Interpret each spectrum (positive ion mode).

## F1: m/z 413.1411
[136.0611,100], [137.0544,11] [C3H9N2O4+], [162.0412,58] [C6H4N5O+], [163.0383,9] [C9H7O3+], [274.8927,10], [281.1010,29], [352.8716,9], [359.2430,9], [370.8825,10], [395.2024,11]
Interpretation: Likely N6-Threonylcarbamoyladenosine, CC(O)C(NC(=O)Nc1ncnc2c1ncn2C1OC(CO)C(O)C1O)C(=O)O or a close isomer (C15H20N6O8, [M+H]+). Class: Purine nucleosides. Retention time: 2.5 min.
Structure candidates for C15H20N6O8 [M+H]+, most likely first: N6-Threonylcarbamoyladenosine, CC(O)C(NC(=O)Nc1ncnc2c1ncn2C1OC(CO)C(O)C1O)C(=O)O, p=45% | CC(O)C(NC(=O)Nc1ncnc2c1ncn2C1(CO)OCC(O)C1O)C(=O)O, p=3% | other, p=52%

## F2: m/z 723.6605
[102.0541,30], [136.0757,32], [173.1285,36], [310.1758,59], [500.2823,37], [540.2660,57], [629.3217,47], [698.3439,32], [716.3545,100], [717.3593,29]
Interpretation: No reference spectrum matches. Formula: undetermined. Small ions: 102.0541 C4H8NO2+. Retention time: 3.4 min.

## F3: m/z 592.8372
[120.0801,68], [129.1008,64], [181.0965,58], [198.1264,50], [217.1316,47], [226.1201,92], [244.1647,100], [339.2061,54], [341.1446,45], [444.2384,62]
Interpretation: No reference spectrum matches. Formula: undetermined. Retention time: 4.0 min.

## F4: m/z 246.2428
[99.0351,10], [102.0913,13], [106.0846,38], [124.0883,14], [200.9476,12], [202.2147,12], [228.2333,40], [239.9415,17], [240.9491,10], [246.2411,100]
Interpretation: Ion formula probably C14H32NO2+. Retention time: 4.6 min.

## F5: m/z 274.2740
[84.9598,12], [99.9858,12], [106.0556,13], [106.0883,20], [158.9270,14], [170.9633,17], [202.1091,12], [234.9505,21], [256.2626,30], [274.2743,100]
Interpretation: Ion formula probably C16H36NO2+. Much of the strong signal is not assigned to this ion. Retention time: 5.2 min.

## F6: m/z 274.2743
[88.0767,10] [C4H10NO+], [102.0911,5] [C5H12NO+], [106.0858,13] [C4H12NO2+], [152.9477,4], [212.2391,3] [C14H30N+ (loss of C2H6O2)], [230.2467,8] [C14H32NO+ (loss of C2H4O)], [239.9378,3], [256.2646,23] [C16H34NO+ (loss of H2O)], [257.2661,5], [274.2743,100] [C16H36NO2+ precursor]
Interpretation: Likely formula C16H35NO2 ([M+H]+, ion C16H36NO2+). Retention time: 5.2 min.
Structure candidates, most likely first: Lauryldiethanolamine, CCCCCCCCCCCCN(CCO)CCO as [M+H]+, p=36% | Palmitic acid, CCCCCCCCCCCCCCCC(=O)O as [M+NH4]+, p=15% | other, p=49%

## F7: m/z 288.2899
[88.0754,15] [C4H10NO+], [89.0819,2], [104.0662,1], [106.0862,26] [C4H12NO2+], [107.0898,6], [119.0931,2], [244.2678,2], [270.2796,3] [C17H36NO+ (loss of H2O)], [271.2885,3], [288.2893,100] [C17H38NO2+ precursor]
Interpretation: Ion formula probably C17H38NO2+. Retention time: 5.4 min.
Structure candidates for C17H34O2 [M+NH4]+, most likely first: Methyl hexadecanoate, CCCCCCCCCCCCCCCC(=O)OC, p=30% | FA 17:0, CCCCCCCCCCCCCCCCC(=O)O, p=18% | other, p=52%

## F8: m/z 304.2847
[88.0758,19] [C4H10NO+], [118.0855,11] [C5H12NO2+], [122.0804,3], [256.2635,100] [C16H34NO+ (loss of CH4O2)], [257.2675,29], [286.2743,6] [C17H36NO2+ (loss of H2O)], [304.2840,38] [C17H38NO3+ precursor]
Interpretation: Tentatively N,N-bis(2-hydroxyethyl)tridecan-1-amine oxide, CCCCCCCCCCCCC[N+]([O-])(CCO)CCO or a related isomer (C17H37NO3, [M+H]+). Class: Organonitrogen compounds. Retention time: 5.6 min.
Structure candidates for C17H37NO3 [M+H]+, most likely first: N,N-bis(2-hydroxyethyl)tridecan-1-amine oxide, CCCCCCCCCCCCC[N+]([O-])(CCO)CCO, p=67% | other, p=33%

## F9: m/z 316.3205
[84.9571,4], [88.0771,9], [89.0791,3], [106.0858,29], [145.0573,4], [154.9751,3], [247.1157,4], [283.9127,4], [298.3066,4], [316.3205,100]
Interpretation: Ion formula probably C19H42NO2+. Retention time: 6.1 min.

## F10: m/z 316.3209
[88.0764,6] [C4H10NO+], [102.0902,3] [C5H12NO+], [106.0871,7] [C4H12NO2+], [136.9308,4], [254.2814,3] [C17H36N+ (loss of C2H6O2)], [269.9146,4], [272.2939,4] [C17H38NO+ (loss of C2H4O)], [298.3106,18] [C19H40NO+ (loss of H2O)], [299.3139,5], [316.3201,100] [C19H42NO2+ precursor]
Interpretation: Ion formula probably C19H42NO2+. Retention time: 6.2 min.
Structure candidates for C19H38O2 [M+NH4]+, most likely first: FA 19:0, CCCCCCCCCCCCCCCCCCC(=O)O, p=9% | Methyl stearate, CCCCCCCCCCCCCCCCCC(=O)OC, p=4% | other, p=87%

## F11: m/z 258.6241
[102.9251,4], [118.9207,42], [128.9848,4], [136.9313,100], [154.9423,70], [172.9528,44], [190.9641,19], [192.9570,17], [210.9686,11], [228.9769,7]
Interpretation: Likely inorganic or metal-containing ion. Retention time: 6.2 min.

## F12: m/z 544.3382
[104.1086,3], [124.9985,10] [C2H6O4P+], [146.9805,9], [184.0738,100], [185.0787,10], [337.2735,11] [C21H37O3+], [483.2519,9], [485.2623,3], [505.2354,4], [526.3286,4]
Interpretation: Likely formula C28H50NO7P ([M+H]+, ion C28H51NO7P+). Class: Glycerophospholipids. Retention time: 6.3 min.

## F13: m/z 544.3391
[86.0974,9] [C5H12N+], [104.1073,33] [C5H14NO+], [105.1093,12], [124.9986,14] [C2H6O4P+], [146.9814,12], [184.0739,100], [260.1099,8], [337.2769,17], [483.2473,15], [544.3322,20]
Interpretation: Tentatively the lipid LPC 20:4 (C28H50NO7P, [M+H]+). Retention time: 6.4 min.

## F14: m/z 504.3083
[93.0684,19] [C7H9+], [120.9671,39] [C2H2O4P+], [164.0089,39] [C4H7NO4P+], [332.2936,15] [C22H38NO+], [339.2886,100] [C21H39O3+], [340.2895,32], [362.2693,14] [C22H36NO3+], [363.2866,29] [C23H39O3+], [459.2483,32] [C23H40O7P+ (loss of C2H7N)], [460.2484,18] [C22H39NO7P+ (loss of C3H8)]
Interpretation: Composition C25H47NO7P+; not identified further. Class: Glycerophospholipids. A better scan would help confirm this. Retention time: 6.5 min.

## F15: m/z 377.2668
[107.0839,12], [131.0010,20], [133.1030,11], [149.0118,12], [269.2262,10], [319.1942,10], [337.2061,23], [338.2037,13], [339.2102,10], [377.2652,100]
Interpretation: Ion formula probably C21H38NaO4+. Another ion of the same compound would help confirm this. Retention time: 7.7 min.

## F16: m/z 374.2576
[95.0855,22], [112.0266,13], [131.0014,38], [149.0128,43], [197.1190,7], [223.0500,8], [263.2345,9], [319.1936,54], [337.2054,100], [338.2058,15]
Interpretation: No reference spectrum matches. Formula: undetermined. Small ions: 95.0855 C7H11+. Retention time: 7.7 min.

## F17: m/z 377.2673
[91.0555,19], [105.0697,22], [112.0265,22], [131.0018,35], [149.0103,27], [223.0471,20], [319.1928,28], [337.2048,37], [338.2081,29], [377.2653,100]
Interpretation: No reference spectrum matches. Formula: undetermined. Retention time: 7.7 min.

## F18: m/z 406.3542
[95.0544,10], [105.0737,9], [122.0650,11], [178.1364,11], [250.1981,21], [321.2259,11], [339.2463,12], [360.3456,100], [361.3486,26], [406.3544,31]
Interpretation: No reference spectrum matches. Formula: undetermined. Mass differences fit CH2O2 to 360.3456. Retention time: 8.8 min.

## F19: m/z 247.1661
[71.9376,8], [107.0604,21] [C6H7N2+], [108.0590,11], [116.9337,9], [123.8406,11], [124.0877,100], [125.0895,10], [148.0842,15], [149.0930,10] [C5H13N2O3+ (loss of C6H10O)], [231.1065,9]
Interpretation: Ion formula probably C11H23N2O4+. Retention time: 9.1 min.

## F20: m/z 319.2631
[95.0867,49] [C7H11+], [105.0694,100] [C8H9+], [107.0855,61] [C8H11+], [119.0854,81] [C9H11+], [121.1005,73] [C9H13+], [131.0854,40] [C10H11+], [133.1004,42] [C10H13+], [147.1166,70] [C11H15+], [161.1316,45] [C12H17+], [287.2337,42] [C20H31O+ (loss of CH4O)]
Interpretation: Tentatively the lipid FA 20:4 methyl ester (C21H34O2, [M+H]+). Retention time: 9.1 min.

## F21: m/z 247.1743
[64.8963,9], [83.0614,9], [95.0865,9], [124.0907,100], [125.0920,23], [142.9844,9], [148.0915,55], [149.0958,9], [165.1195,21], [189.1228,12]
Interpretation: The ion at 124.0907 would be the monomer if this is a proton-bound dimer. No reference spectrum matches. Formula: undetermined. Retention time: 9.6 min.

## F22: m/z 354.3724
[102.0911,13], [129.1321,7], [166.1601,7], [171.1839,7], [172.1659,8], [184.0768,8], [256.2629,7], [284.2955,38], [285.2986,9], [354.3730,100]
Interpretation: Likely formula C23H47NO ([M+H]+, ion C23H48NO+). Retention time: 9.9 min.

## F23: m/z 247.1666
[54.9069,9], [105.0652,9], [107.0591,11] [C6H7N2+], [124.0877,100] [C6H10N3+], [125.0899,15], [148.0862,29] [C8H10N3+ (loss of C4H9N3)], [152.8275,10], [162.0883,8], [165.1097,10], [178.0899,9]
Interpretation: Ion formula probably C12H19N6+. A better scan would help confirm this. Retention time: 10.1 min.

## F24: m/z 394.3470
[133.0945,1], [134.0966,24] [C9H12N+], [135.0997,3], [322.2527,3] [C23H32N+ (*C(C)(C)c1ccc(Nc2ccc(C(C)(C)CC(C)(C)C)cc2)cc1)], [323.2603,4], [324.2608,1], [355.2529,1], [379.2043,1], [394.3474,100] [C28H44N+ precursor]
Interpretation: Likely DODPA, CC(C)(C)CC(C)(C)c1ccc(Nc2ccc(C(C)(C)CC(C)(C)C)cc2)cc1 (C28H43N, [M+H]+). Class: Benzene and substituted derivatives. Retention time: 10.2 min.
Structure candidates for C28H43N [M+H]+, most likely first: DODPA, CC(C)(C)CC(C)(C)c1ccc(Nc2ccc(C(C)(C)CC(C)(C)C)cc2)cc1, p=70% | CCCCCC(C)(C)c1ccc(Nc2ccc(C(C)(C)CCCCC)cc2)cc1, p=12% | CCC(C)(C)C(C)(C)c1ccc(Nc2ccc(C(C)(C)C(C)(C)CC)cc2)cc1, p=4% | other, p=14%

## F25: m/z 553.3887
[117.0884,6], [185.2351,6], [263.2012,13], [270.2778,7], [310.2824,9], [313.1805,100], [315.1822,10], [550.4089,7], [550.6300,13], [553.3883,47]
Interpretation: Ion formula probably C30H58NaO5S+. A better scan would help confirm this. Retention time: 10.4 min.
Structure candidates for C30H58O5S [M+Na]+, most likely first: Didodecyl 3,3'-sulphinylbispropionate, CCCCCCCCCCCCOC(=O)CC[S+]([O-])CCC(=O)OCCCCCCCCCCCC, p=24% | other, p=76%

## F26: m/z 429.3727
[107.0858,12] [C8H11+], [135.0802,12] [C9H11O+], [149.0979,21], [163.1109,19] [C11H15O+], [165.0921,100] [C10H13O2+], [177.0924,14] [C11H13O2+], [191.1061,18] [C12H15O2+], [201.1234,11], [205.1236,18] [C13H17O2+], [219.1371,13] [C14H19O2+]
Interpretation: Ion formula probably C29H49O2+. Class: Prenol lipids. Retention time: 10.5 min.
Structure candidates, most likely first: C=C(C)CCCC(C)CCCC(C)CCCC1(C)CCc2c(C)c(O)c(C)c(C)c2O1 as [M+H]+, p=30% | Tocopherylquinone, CC1=C(C)C(=O)C(CCC(C)(O)CCCC(C)CCCC(C)CCCC(C)C)=C(C)C1=O as [M+H-H2O]+, p=6% | C=C(C)C(CCC(C)CCCC(C)C)CCC1(C)CCc2c(C)c(O)c(C)c(C)c2O1 as [M+H]+, p=5% | other, p=59%

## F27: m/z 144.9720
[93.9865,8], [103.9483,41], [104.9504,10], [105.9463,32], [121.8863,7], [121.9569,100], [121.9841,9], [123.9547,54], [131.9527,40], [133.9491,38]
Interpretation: Likely inorganic or metal-containing ion. Retention time: 11.7 min.

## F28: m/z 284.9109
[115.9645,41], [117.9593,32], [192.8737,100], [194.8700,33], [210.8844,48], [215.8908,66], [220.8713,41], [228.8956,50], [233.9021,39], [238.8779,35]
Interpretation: Likely inorganic or metal-containing ion. Retention time: 13.5 min.

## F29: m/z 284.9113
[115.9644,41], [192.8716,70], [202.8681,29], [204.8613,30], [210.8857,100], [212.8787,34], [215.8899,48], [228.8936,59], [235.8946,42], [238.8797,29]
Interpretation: Likely inorganic or metal-containing ion. A better scan would help confirm this. Retention time: 13.6 min.

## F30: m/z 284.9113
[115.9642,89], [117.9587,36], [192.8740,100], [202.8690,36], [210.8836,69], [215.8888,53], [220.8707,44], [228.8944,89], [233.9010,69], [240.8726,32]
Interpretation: Likely inorganic or metal-containing ion. Retention time: 13.8 min.

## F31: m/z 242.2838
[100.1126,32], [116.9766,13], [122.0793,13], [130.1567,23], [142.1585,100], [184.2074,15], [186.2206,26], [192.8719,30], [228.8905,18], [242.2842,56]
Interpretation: Composition C16H36N+; not identified further. Retention time: 13.8 min.

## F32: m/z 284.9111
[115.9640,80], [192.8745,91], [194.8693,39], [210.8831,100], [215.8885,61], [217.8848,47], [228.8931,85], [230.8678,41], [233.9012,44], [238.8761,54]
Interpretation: Likely inorganic or metal-containing ion. Retention time: 13.9 min.

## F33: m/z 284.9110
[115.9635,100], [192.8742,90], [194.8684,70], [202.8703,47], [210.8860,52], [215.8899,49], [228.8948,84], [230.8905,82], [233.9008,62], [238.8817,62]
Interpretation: Likely inorganic or metal-containing ion. A better scan would help confirm this. Retention time: 13.9 min.

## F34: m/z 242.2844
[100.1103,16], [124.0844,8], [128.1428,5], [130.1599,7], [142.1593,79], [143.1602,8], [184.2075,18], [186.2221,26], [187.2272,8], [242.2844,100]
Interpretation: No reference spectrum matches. Candidate ion formulas, none certain: C16H36N+, score 0.77. Assuming C16H36N+: assigned ions: 186.2221 C12H28N+, 184.2075 C12H26N+, 142.1593 C9H20N+, 130.1599 C8H20N+, 128.1428 C8H18N+, 100.1103 C6H14N+. Mass differences fit C4H8 to 186.2221. Retention time: 14.0 min.

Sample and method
Source: Homo sapiens
Instrument: maXis
Preparation in this study: Breast milk extracted with different solvents; C18 reversed-phase UHPLC, Bruker maXis Impact, positive mode LC-MS/MS.
Sample: method: C18 RP-UHPLC, positive mode, maXis Impact; material: breast milk
Dataset: Breast Milk metabolomics - Solvent Screen
Accession: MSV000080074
